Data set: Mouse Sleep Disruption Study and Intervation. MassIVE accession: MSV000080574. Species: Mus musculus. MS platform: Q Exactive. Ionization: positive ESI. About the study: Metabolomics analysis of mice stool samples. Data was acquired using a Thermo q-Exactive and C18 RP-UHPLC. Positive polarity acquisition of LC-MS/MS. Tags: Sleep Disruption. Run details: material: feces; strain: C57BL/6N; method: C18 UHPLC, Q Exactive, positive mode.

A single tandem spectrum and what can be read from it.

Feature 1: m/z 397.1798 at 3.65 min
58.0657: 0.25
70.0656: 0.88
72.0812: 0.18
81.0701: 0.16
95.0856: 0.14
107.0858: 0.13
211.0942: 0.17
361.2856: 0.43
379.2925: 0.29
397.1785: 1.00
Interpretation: By mass alone: 107.0858 C8H11+, 95.0856 C7H11+, 81.0701 C6H9+, 72.0812 C4H10N+, 70.0656 C4H8N+, 58.0657 C3H8N+.
